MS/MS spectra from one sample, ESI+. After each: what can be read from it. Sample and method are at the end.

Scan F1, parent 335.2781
[51.9352, 7],[55.0532, 36] = C4H7+,[56.0554, 16],[57.0681, 100] = C4H9+,[67.0432, 11],[79.0150, 14],[83.0835, 19],[129.0685, 12],[134.8234, 5],[185.0885, 6],[203.0803, 6],[326.2260, 28]
Result: C18H39O5+; most likely C18H38O5 as [M+H]+. No structure assigned. Class: Organooxygen compounds. This scan alone may not settle the call. (p = 0.92). Retention time: 147 s.
Structure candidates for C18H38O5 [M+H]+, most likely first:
  2-[2-[2-(2-decoxyethoxy)ethoxy]ethoxy]ethanol, CCCCCCCCCCOCCOCCOCCOCCO: 42%
  2-[2-[2-[2-(3-methylnonoxy)ethoxy]ethoxy]ethoxy]ethanol, CCCCCCC(C)CCOCCOCCOCCOCCO: 5%
  not listed: 53%

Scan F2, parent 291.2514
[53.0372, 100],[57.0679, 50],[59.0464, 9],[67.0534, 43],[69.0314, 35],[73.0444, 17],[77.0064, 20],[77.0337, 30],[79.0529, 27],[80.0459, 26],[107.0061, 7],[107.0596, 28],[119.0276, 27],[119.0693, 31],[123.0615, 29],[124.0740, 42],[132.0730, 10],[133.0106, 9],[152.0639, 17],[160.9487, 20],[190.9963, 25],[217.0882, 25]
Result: Ion formula probably C16H35O4+. This scan alone may not settle the call. Much of the strong signal is not assigned to this ion. Retention time: 148 s.

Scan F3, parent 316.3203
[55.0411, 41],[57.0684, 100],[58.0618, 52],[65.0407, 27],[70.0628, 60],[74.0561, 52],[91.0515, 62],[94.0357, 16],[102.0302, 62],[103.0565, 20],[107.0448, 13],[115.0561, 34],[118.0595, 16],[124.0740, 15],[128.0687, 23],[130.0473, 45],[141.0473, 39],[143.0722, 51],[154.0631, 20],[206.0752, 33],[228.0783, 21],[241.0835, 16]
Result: Composition C19H42NO2+; not identified further. This scan alone may not settle the call. Much of the strong signal is not assigned to this ion. Retention time: 149 s.

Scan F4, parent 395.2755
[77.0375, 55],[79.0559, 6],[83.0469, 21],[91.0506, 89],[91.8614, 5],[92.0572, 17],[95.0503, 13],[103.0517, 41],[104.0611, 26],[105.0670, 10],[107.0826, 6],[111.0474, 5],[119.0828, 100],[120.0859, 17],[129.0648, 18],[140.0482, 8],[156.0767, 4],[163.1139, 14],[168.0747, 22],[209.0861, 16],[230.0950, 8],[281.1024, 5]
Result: Ion formula probably C23H39O5+. This scan alone may not settle the call. Much of the strong signal is not assigned to this ion. Retention time: 151 s.

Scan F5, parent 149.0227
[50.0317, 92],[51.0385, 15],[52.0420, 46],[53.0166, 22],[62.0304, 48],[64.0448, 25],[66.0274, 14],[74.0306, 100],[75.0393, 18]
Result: Ion formula probably C8H5O3+. This scan alone may not settle the call. Much of the strong signal is not assigned to this ion. Retention time: 153 s.

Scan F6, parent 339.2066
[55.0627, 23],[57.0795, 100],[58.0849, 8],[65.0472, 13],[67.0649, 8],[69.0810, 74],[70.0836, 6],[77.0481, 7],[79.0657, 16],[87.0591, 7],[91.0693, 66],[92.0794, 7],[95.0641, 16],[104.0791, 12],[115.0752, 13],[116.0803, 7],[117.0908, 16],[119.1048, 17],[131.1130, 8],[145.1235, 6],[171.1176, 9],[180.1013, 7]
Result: Ion formula probably C21H27N2O2+. This scan alone may not settle the call. Much of the strong signal is not assigned to this ion. Retention time: 156 s.

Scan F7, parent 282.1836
[77.0366, 4],[115.0554, 6] = C9H7+ loss of C10H17NO,[128.0464, 4],[129.0546, 4],[130.0624, 7],[142.0655, 4] = C10H8N+ loss of C9H16O,[154.0643, 14] = C11H8N+ loss of C8H16O,[155.0671, 7],[166.0635, 19] = C12H8N+ loss of C7H16O,[167.0714, 100],[168.0776, 18],[227.1931, 5]
Result: Ion formula probably C19H24NO+. (p = 0.77). Retention time: 162 s.

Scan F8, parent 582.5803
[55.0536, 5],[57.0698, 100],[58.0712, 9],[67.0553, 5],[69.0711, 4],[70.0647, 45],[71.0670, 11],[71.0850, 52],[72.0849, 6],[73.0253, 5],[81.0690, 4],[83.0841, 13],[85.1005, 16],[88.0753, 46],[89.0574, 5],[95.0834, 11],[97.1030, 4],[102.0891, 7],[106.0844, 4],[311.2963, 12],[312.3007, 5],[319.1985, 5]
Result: Ranked ion formulas (unconfirmed): C37H76NO3+ 0.70. The first would be C37H75NO3 as [M+H]+. If C37H76NO3+: peaks explained: 311.2963 C20H39O2+, 106.0844 C4H12NO2+, 88.0753 C4H10NO+, 85.1005 C6H13+, 83.0841 C6H11+, 81.0690 C6H9+, 71.0850 C5H11+, 70.0647 C4H8N+, 69.0711 C5H9+, 67.0553 C5H7+, 57.0698 C4H9+, 55.0536 C4H7+. Retention time: 170 s.

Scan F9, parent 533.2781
[55.0507, 4],[240.0934, 5],[282.0951, 4],[296.0977, 5],[344.1078, 4] = C25H14NO+ loss of C10H23NO2,[360.1331, 8],[361.1409, 5],[393.1313, 5],[405.1310, 6],[406.1344, 7],[419.1519, 18],[420.1466, 10],[433.1515, 100] = C28H21N2O3+ loss of C7H16,[434.1525, 29],[435.1553, 5]
Result: Tentatively 2-Anilino-3-methyl-6-(dibutylamino)fluoran, CCCCN(CCCC)c1ccc2c(c1)Oc1cc(C)c(Nc3ccccc3)cc1C21OC(=O)c2ccccc21 (C35H36N2O3, [M+H]+). (p = 0.59). Retention time: 173 s.
Structure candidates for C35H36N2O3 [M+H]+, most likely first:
  2-Anilino-3-methyl-6-(dibutylamino)fluoran, CCCCN(CCCC)c1ccc2c(c1)Oc1cc(C)c(Nc3ccccc3)cc1C21OC(=O)c2ccccc21: 59%
  not listed: 41%

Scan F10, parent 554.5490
[55.0539, 20] = C4H7+,[57.0695, 100] = C4H9+,[58.0723, 7],[67.0541, 8] = C5H7+,[70.0635, 35],[71.0840, 36] = C5H11+,[73.0252, 4],[88.0752, 32],[95.0829, 10]
Result: Ion formula probably C35H72NO3+. (p = 0.88). Retention time: 183 s.

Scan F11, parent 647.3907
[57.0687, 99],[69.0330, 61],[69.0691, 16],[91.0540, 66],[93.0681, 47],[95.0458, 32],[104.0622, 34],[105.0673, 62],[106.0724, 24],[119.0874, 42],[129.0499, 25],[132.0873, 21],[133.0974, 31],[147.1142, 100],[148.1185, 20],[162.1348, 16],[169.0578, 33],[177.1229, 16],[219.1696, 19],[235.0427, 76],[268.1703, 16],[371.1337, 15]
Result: Fragments with one fitting formula: 91.0540 C7H7+, 69.0691 C5H9+, 57.0687 C4H9+. Possible markers: 91.0540 (benzyl or tropylium). Retention time: 190 s.

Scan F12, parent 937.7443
[55.0537, 25] = C4H7+,[57.0685, 18] = C4H9+,[67.0543, 50] = C5H7+,[69.0693, 100] = C5H9+,[79.0536, 26] = C6H7+,[80.0556, 21],[81.0689, 97] = C6H9+,[83.0842, 67] = C6H11+,[91.0546, 16] = C7H7+,[93.0705, 37] = C7H9+,[95.0820, 47],[97.1004, 34] = C7H13+,[109.1019, 31] = C8H13+,[111.0775, 20] = C5H12NaO+,[133.0970, 29],[135.1151, 27],[321.2397, 40],[337.2679, 23] = C19H38NaO3+,[337.2826, 18],[639.4824, 30],[640.5002, 27],[657.4909, 15]
Result: Ion formula probably C57H102NaO8+. (p = 0.59). Retention time: 196 s.

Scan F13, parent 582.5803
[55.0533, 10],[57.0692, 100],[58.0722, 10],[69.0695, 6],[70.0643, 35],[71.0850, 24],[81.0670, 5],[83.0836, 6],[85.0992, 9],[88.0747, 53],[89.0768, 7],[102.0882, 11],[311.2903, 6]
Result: Ranked ion formulas (unconfirmed): C37H76NO3+ 0.67. The first would be C37H75NO3 as [M+H]+. If C37H76NO3+: main product ions: 311.2903 C20H39O2+, 88.0747 C4H10NO+, 71.0850 C5H11+, 70.0643 C4H8N+, 69.0695 C5H9+, 57.0692 C4H9+, 55.0533 C4H7+. Retention time: 199 s.

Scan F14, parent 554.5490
[55.0525, 13] = C4H7+,[57.0691, 100] = C4H9+,[58.0716, 10],[59.0641, 6],[67.0527, 5] = C5H7+,[70.0645, 80],[71.0680, 5],[71.0849, 28] = C5H11+,[72.0463, 4],[83.0840, 13] = C6H11+,[84.0854, 4],[85.0996, 7] = C6H13+,[87.0415, 5],[88.0748, 60],[93.0684, 4] = C7H9+,[95.0844, 6] = C7H11+,[97.0974, 4],[100.0760, 5],[102.0892, 9],[106.0840, 11],[384.1470, 4]
Result: Ion formula probably C35H72NO3+. (p = 0.88). Retention time: 206 s.

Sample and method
Organism or sample type: Antarctic bacteria
MS platform: Agilent QTOF
Study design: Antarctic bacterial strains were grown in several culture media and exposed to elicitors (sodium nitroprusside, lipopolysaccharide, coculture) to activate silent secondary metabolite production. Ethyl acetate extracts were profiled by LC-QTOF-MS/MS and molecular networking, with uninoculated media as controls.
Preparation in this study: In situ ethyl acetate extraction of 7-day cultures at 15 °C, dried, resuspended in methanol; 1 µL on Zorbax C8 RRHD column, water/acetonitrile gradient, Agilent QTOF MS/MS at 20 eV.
Medium: IMA
Study: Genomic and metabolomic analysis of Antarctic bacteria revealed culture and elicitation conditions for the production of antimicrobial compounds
